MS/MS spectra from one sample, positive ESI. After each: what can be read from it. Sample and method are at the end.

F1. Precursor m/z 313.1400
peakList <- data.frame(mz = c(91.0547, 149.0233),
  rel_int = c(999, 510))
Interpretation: Low-mass fragments fit 91.0547 C7H7+. Ranked ion formulas (unconfirmed): C14H21N2O6+, score 0.37. Elutes at 41.7 min.

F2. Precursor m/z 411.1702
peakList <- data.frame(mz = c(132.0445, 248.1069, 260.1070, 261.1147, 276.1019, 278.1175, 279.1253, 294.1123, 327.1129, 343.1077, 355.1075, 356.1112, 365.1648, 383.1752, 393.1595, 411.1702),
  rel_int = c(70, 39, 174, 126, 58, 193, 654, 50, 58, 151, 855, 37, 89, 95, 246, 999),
  annotation = c("C8H6NO+", "C17H14NO+", "C18H14NO+", "C18H15NO+•", "C18H14NO2+", "C18H16NO2+", "C18H17NO2+•", "C18H16NO3+", "C21H15N2O2+ (C5H8O lost)", "C21H15N2O3+ (C5H8 lost)", "C22H15N2O3+ (C4H8 lost)", NA, "C25H21N2O+ (CH2O2 lost)", "C25H23N2O2+ (CO lost)", "C26H21N2O2+ (H2O lost)", "precursor"))
Interpretation: Likely formula C26H22N2O3 ([M+H]+, ion C26H23N2O3+). Elutes at 41.8 min.

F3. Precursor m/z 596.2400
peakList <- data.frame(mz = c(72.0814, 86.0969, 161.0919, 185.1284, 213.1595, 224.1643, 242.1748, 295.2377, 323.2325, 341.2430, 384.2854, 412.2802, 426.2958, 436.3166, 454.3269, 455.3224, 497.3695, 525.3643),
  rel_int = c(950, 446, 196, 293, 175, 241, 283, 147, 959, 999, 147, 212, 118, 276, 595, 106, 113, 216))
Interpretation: Low-mass fragments fit 161.0919 C6H13N2O3+, 86.0969 C5H12N+, 72.0814 C4H10N+. Elutes at 41.9 min.

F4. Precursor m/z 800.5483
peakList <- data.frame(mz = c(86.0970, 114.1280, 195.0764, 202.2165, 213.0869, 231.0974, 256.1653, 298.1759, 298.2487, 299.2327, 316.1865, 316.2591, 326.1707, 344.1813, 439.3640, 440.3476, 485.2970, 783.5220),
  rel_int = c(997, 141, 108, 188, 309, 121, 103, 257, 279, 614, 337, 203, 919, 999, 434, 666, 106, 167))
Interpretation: Losses from the precursor: NH3 to 783.5220. Low-mass fragments fit 114.1280 C7H16N+, 86.0970 C5H12N+. Elutes at 41.9 min.

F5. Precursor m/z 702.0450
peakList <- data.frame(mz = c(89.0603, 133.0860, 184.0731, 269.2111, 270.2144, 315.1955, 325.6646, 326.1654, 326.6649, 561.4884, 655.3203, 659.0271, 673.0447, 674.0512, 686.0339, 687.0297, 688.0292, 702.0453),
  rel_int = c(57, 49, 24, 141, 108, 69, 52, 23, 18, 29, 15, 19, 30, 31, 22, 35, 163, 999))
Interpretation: Losses from the precursor: CO to 674.0512. Low-mass fragments fit 89.0603 C4H9O2+. Elutes at 42.0 min.

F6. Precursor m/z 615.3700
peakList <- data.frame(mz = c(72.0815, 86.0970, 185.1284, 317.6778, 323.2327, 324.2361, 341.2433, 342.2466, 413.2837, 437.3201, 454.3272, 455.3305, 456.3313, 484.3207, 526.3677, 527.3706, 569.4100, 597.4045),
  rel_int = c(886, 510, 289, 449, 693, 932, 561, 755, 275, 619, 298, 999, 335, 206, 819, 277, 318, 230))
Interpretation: Low-mass fragments fit 86.0970 C5H12N+, 72.0815 C4H10N+. Elutes at 42.0 min.

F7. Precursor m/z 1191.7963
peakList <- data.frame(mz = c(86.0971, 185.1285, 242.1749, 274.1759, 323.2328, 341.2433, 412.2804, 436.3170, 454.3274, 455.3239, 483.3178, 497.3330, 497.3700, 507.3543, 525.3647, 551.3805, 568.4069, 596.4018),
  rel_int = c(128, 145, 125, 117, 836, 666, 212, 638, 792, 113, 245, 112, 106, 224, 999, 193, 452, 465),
  annotation = c("C5H12N+", "C9H17N2O2+", "C13H24NO3+", NA, NA, NA, NA, NA, NA, NA, NA, NA, NA, NA, NA, NA, NA, NA))
Interpretation: The ion is C60H107N10O14+. Likely class: Peptidomimetics. Elutes at 42.1 min.
Structure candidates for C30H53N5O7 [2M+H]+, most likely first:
0.12 CCCCCCCCC1CC(=O)NCC(=O)NC(C(C)C)C(=O)NC(CC(C)C)C(=O)NC(C)C(=O)NC(C)C(=O)O1 (in silico)
0.11 emericellamide D, CCCCCCC(C)C1CC(=O)NCC(=O)NC(C(C)C)C(=O)NC(CC(C)C)C(=O)NC(C)C(=O)NC(C)C(=O)O1
0.04 emericellamide C, CCCCCCCC1OC(=O)C(C)NC(=O)C(C)NC(=O)C(CC(C)C)NC(=O)C(C(C)C)NC(=O)CNC(=O)C1C
0.73 something else

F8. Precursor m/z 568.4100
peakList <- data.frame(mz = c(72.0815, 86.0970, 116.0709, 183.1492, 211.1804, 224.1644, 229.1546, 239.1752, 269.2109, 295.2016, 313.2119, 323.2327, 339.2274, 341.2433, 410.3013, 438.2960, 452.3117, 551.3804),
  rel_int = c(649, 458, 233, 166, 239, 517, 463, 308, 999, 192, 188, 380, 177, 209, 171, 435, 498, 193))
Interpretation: Low-mass fragments fit 116.0709 C5H10NO2+, 86.0970 C5H12N+, 72.0815 C4H10N+. Elutes at 42.1 min.

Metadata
Species: Aspergillus nidulans
Mass spectrometer: Q Exactive
Study design: Aspergillus nidulans wild type is compared with a strain in which the histone deacetylase RpdA is knocked down, to see how HDAC loss changes the secondary metabolome. Three biological replicates of each strain were extracted with organic solvent.
Preparation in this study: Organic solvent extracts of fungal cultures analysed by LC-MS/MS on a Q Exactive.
This injection: extract: organic solvent extract; genotype: wild type; strain: FGSC A4
Dataset: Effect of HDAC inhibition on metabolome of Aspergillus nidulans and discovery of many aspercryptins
